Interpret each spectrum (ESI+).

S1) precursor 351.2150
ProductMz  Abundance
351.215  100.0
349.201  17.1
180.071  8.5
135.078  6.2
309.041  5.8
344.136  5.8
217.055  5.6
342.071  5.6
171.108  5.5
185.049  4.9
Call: Best ion formula, uncertain: C20H31O5+. This scan alone may not settle the call. Eluted at 3.6 min.

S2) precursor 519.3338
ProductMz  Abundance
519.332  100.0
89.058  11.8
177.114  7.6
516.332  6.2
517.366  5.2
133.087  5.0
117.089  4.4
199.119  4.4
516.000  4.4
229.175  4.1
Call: Unassigned. Eluted at 6.3 min.

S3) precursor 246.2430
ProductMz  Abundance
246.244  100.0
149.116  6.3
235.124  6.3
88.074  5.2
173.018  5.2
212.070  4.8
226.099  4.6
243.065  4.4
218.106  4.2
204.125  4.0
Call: Best ion formula, uncertain: C14H32NO2+. Eluted at 3.9 min.

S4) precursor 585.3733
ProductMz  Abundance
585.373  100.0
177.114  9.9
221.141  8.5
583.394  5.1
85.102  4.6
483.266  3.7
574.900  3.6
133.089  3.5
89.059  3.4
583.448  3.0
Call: Best ion formula, uncertain: C33H54NaO7+. This scan alone may not settle the call. Eluted at 6.3 min.

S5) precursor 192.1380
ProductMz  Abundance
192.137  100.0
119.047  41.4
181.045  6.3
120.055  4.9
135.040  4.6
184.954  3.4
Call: Best ion formula, uncertain: C12H18NO+. Eluted at 4.0 min.

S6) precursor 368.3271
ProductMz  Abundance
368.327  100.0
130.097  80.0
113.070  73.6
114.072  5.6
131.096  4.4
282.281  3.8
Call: Best ion formula, uncertain: C21H42N3O2+. This ion alone may not settle the call. (p = 0.78). Eluted at 6.5 min.
Peak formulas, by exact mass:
  368.327 = precursor
  130.097 = C5H12N3O+
  113.070 = C5H9N2O+

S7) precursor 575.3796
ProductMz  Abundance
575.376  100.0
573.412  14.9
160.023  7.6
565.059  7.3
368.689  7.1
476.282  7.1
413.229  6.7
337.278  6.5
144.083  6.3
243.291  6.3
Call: Best ion formula, uncertain: C28H56NaO10+. This scan alone may not settle the call. Eluted at 6.1 min.

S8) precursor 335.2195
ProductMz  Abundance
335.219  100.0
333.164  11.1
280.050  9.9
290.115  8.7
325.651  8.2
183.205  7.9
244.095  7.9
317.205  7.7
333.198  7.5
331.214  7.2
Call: Best ion formula, uncertain: C18H32NaO4+. This scan alone may not settle the call. Eluted at 4.7 min.

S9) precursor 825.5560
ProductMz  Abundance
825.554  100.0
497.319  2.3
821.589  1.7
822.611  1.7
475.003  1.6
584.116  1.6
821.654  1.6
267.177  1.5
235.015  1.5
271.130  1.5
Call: Best ion formula, uncertain: C40H82NaO15+. This ion alone may not settle the call. Eluted at 6.4 min.

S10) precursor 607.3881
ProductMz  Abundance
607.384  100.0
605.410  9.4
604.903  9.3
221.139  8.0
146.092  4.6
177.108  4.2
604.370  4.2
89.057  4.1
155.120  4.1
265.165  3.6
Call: Fragments with one fitting formula: 146.092 C5H12N3O2+. Eluted at 6.2 min.

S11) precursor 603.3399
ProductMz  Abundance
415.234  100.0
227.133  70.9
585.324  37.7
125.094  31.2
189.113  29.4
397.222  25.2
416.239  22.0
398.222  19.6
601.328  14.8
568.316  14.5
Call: Best ion formula, uncertain: C30H51O12+. This ion alone may not settle the call. Eluted at 5.1 min.

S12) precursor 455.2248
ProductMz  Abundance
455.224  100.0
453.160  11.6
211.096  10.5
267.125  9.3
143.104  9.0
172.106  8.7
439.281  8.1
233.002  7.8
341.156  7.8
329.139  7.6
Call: Best ion formula, uncertain: C21H36NaO9+. This scan alone may not settle the call. Eluted at 4.1 min.

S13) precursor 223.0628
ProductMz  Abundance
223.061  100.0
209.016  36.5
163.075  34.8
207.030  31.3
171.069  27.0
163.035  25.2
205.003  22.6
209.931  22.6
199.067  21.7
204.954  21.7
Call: Likely siloxane background ion. This scan alone may not settle the call. (p = 0.93). Eluted at 4.2 min.

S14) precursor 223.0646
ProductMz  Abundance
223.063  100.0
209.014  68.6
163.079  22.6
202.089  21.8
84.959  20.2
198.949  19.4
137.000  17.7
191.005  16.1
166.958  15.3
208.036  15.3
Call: Likely siloxane background ion. This scan alone may not settle the call. (p = 0.93). Eluted at 4.2 min.

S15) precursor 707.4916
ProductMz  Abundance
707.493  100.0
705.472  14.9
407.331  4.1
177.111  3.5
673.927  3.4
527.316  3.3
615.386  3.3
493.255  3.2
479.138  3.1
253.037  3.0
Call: Best ion formula, uncertain: C46H69NaO2P+. This scan alone may not settle the call. Eluted at 6.3 min.

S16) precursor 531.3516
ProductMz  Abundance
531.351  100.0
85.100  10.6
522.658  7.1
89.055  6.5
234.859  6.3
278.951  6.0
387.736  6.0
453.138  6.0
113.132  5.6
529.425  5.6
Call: Best ion formula, uncertain: C26H52NaO9+. This ion alone may not settle the call. Eluted at 6.2 min.

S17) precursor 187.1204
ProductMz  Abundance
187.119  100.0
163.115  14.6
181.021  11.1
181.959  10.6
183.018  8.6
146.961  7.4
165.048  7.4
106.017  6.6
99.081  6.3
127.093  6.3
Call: Composition C10H16N2Na+; not identified further. This ion alone may not settle the call. Eluted at 4.0 min.

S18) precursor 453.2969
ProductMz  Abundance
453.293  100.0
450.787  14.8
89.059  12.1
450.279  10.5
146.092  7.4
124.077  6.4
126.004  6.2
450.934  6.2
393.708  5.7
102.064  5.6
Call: Fragments with one fitting formula: 146.092 C5H12N3O2+, 89.059 C4H9O2+. Possible markers: 89.059 (polyethylene glycol unit). Eluted at 6.3 min.

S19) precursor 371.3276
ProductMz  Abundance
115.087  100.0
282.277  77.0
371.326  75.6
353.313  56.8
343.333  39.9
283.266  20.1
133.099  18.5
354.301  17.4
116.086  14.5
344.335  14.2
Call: Best ion formula, uncertain: C21H43N2O3+. Eluted at 6.3 min.

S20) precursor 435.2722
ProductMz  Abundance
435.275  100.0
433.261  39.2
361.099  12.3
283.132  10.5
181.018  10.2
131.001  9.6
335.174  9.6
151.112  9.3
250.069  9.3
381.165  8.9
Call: Fragments with one fitting formula: 151.112 C10H15O+. Eluted at 4.4 min.

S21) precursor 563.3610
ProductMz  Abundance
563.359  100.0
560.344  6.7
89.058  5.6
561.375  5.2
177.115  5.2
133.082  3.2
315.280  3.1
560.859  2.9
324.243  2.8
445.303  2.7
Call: No confident match or formula. Eluted at 6.2 min.

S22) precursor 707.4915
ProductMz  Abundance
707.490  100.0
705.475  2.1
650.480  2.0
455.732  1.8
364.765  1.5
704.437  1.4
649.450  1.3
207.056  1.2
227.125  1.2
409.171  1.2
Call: Best ion formula, uncertain: C46H69NaO2P+. This scan alone may not settle the call. Eluted at 6.4 min.

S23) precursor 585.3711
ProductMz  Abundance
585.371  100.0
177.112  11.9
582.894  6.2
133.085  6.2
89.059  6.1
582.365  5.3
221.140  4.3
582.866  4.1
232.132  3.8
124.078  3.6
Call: Fragments with one fitting formula: 89.059 C4H9O2+. Possible markers: 89.059 (polyethylene glycol unit). Eluted at 6.2 min.

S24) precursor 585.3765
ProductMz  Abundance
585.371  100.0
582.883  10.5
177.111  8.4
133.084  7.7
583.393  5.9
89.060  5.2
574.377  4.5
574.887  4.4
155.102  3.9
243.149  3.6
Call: Fragments with one fitting formula: 89.060 C4H9O2+. Possible markers: 89.060 (polyethylene glycol unit). Eluted at 6.2 min.

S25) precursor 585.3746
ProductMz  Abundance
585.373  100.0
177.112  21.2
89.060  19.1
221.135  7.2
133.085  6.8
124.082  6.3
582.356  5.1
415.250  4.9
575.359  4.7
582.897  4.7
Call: Best ion formula, uncertain: C33H54NaO7+. This scan alone may not settle the call. Eluted at 6.2 min.

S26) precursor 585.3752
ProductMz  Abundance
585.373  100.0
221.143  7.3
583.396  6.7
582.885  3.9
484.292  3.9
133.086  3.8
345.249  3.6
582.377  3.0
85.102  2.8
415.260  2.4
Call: Best ion formula, uncertain: C33H54NaO7+. This scan alone may not settle the call. Eluted at 6.3 min.

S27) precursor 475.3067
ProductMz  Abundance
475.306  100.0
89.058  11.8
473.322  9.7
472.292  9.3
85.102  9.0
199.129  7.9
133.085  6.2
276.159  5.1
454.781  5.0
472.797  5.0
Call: Fragments with one fitting formula: 85.102 C6H13+. Eluted at 6.3 min.

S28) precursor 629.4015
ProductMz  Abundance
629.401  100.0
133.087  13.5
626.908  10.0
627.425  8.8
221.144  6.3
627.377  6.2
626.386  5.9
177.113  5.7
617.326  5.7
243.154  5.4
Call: Not annotated. Eluted at 6.2 min.

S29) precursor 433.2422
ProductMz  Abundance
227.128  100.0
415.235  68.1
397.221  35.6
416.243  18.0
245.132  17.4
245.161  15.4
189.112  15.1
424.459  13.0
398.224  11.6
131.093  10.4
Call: Best ion formula, uncertain: C21H37O9+. Eluted at 4.2 min.

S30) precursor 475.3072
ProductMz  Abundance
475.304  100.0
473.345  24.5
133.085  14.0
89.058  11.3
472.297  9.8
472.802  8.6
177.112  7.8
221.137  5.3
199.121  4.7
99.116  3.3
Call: Fragments with one fitting formula: 99.116 C7H15+. Eluted at 6.3 min.

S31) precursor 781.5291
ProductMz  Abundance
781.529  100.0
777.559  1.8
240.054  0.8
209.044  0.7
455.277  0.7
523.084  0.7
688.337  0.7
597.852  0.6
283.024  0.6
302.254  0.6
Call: Best ion formula, uncertain: C38H78NaO14+. This ion alone may not settle the call. Eluted at 6.4 min.

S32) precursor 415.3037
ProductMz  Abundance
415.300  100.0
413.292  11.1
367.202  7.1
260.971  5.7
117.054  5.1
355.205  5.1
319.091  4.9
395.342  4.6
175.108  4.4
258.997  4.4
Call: Best ion formula, uncertain: C21H44NaO6+. This ion alone may not settle the call. Eluted at 6.1 min.

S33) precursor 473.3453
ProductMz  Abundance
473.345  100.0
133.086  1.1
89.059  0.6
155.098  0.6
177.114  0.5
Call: Tentatively Hexaethylene glycol monododecyl ether, CCCCCCCCCCCCOCCOCCOCCOCCOCCOCCO or a related isomer (C24H50O7, [M+Na]+). (p = 0.67). Eluted at 6.4 min.
Structure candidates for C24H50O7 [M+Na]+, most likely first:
  Hexaethylene glycol monododecyl ether, CCCCCCCCCCCCOCCOCCOCCOCCOCCOCCO (67%)
  other (33%)

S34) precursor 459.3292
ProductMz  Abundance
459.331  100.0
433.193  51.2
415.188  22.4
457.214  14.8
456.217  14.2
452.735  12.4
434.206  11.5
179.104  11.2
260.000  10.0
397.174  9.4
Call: Composition C23H48NaO7+; not identified further. This ion alone may not settle the call. Some main peaks are unassigned, so the spectrum may be mixed. Eluted at 6.1 min.
